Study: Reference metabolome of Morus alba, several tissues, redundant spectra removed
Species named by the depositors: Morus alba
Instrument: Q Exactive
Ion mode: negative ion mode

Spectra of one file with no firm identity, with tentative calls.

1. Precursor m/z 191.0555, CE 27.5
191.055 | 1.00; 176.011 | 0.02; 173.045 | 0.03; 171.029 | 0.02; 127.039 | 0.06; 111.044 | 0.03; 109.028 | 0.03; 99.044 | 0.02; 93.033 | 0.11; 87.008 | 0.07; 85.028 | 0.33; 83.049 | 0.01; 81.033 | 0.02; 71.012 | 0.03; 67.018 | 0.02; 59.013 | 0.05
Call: Tentative composition C7H11O6-. This spectrum alone may not be enough to confirm it.

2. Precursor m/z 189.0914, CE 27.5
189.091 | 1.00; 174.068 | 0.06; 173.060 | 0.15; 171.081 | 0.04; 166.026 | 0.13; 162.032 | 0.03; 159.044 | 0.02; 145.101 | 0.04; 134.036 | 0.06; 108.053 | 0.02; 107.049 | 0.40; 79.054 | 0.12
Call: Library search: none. No formula scored well. Mass differences fit H2O to 171.081.

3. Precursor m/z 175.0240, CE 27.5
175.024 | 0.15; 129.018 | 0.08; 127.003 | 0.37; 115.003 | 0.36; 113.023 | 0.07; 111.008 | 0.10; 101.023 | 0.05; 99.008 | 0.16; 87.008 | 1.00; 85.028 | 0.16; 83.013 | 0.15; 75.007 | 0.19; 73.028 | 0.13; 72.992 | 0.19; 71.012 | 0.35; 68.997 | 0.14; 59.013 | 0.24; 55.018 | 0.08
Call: Tentative composition C6H7O6-.

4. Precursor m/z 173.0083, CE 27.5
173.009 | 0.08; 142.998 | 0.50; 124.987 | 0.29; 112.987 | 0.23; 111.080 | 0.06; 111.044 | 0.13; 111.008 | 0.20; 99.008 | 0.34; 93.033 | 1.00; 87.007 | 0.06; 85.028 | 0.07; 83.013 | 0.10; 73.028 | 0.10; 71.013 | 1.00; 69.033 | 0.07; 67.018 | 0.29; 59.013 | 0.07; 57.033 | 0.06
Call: The ion is C6H5O6-.

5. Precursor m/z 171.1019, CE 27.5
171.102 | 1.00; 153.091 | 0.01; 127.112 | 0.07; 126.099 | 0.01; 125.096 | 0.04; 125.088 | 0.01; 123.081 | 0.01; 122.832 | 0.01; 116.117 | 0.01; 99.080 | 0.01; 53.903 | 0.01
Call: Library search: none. No formula scored well. Mass differences fit H2O to 153.091, CO2 to 127.112, CH2O2 to 125.096.

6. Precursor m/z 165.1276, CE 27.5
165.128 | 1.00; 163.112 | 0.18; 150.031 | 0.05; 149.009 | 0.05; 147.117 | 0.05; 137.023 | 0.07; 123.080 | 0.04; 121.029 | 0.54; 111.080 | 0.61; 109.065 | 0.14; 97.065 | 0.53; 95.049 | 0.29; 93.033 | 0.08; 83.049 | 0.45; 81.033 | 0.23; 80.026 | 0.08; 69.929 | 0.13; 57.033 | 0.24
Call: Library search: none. No formula scored well. Mass differences fit C4H8 to 109.065, C5H8 to 97.065.

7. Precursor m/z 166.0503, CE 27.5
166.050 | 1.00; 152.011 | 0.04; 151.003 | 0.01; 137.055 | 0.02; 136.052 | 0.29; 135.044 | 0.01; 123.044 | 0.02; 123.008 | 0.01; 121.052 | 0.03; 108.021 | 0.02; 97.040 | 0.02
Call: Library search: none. No formula scored well. By mass alone: 121.052 C5H5N4-, 108.021 C4H2N3O-.

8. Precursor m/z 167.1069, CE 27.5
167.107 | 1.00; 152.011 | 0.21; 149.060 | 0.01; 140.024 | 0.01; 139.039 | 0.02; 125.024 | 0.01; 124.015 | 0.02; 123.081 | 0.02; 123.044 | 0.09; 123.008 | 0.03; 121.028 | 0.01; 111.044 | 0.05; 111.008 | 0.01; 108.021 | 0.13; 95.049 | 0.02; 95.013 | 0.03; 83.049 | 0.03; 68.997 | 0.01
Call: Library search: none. No formula scored well. Mass differences fit C4H8 to 111.044.
